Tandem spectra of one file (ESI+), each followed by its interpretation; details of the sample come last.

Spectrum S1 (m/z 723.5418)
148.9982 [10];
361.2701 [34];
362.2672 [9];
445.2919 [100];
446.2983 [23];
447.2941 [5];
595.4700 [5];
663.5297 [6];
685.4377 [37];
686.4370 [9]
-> Best ion formula, uncertain: C40H76NaO9+. This ion alone may not settle the call. Observed at 907 s.

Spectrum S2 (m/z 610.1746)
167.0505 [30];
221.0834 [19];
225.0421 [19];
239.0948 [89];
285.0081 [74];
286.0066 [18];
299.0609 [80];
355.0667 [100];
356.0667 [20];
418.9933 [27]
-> Reads as siloxane background ion. Estimated probability 0.95. Observed at 921 s.

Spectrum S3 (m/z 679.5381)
113.0593 [32] (C6H9O2+);
135.1136 [11] (C5H15N2O2+);
205.1559 [11] (C9H21N2O3+);
219.2092 [16];
223.1691 [11] (C14H23O2+);
245.2240 [10];
283.2408 [12];
301.2513 [100];
302.2568 [25];
319.2621 [26]
-> A weak lead: PE-Cer 34:0;O3, C36H75N2O7P, [M+H]+. This scan alone may not settle the call. Estimated probability 0.52. Observed at 826 s.

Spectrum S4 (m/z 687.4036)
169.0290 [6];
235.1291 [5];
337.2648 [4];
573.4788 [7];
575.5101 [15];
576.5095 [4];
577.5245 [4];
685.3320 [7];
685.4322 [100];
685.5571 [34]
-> Best ion formula, uncertain: C44H56NaO5+. This ion alone may not settle the call. Observed at 818 s.

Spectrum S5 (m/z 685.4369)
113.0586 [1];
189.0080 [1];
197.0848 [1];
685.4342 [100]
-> The ion is C42H63NaO4P+. This ion alone may not settle the call. Observed at 972 s.

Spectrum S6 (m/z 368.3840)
130.1577 [13] (C8H20N+);
131.1598 [5];
212.2028 [4] (C13H26NO+);
256.2630 [9] (C16H34NO+);
284.2925 [6] (C18H38NO+ loss of C6H12);
312.3271 [16] (C20H42NO+ loss of C4H8);
313.3296 [4];
366.3628 [4];
368.3882 [100] (C24H50NO+ precursor)
-> Best ion formula, uncertain: C24H50NO+. Estimated probability 0.77. Observed at 832 s.

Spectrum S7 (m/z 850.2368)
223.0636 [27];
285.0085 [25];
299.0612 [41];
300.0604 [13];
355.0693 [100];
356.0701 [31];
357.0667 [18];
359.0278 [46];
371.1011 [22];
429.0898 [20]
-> Reads as siloxane background ion. Estimated probability 0.95. Observed at 859 s.

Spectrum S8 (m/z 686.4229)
140.0710 [99] (C7H10NO2+);
191.0729 [95];
283.1461 [100];
291.1271 [94]
-> Best ion formula, uncertain: C44H57NNaO4+. This ion alone may not settle the call. Estimated probability 0.57. Observed at 1007 s.

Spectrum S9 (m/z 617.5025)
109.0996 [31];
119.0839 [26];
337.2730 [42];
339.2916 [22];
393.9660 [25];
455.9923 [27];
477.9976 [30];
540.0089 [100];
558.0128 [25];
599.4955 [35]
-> Best ion formula, uncertain: C39H67O5+. The selected precursor is its M+2 isotope peak. Observed at 844 s.

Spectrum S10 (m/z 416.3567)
119.0855 [10] (C9H11+);
123.0734 [4];
150.0660 [24];
151.0740 [100] (C9H11O2+);
152.0789 [11];
164.0806 [4];
177.0903 [6] (C11H13O2+);
191.1077 [20] (C12H15O2+);
205.1259 [4]
-> Best ion formula, uncertain: C27H46NO2+. This scan alone may not settle the call. Estimated probability 0.55. Observed at 848 s.

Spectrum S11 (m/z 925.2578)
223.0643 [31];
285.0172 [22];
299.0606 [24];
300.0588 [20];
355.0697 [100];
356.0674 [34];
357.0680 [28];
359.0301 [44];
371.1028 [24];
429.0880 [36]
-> Reads as siloxane background ion. Estimated probability 0.95. Observed at 904 s.

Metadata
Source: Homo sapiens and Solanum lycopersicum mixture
MS platform: maXis
Run details: serum percent: 0; extract: 70/30 methanol/water, SPE Oasis HLB; material: mixture of human serum (NIST SRM 1950), human fecal extracts and tomato seedling extract
Project: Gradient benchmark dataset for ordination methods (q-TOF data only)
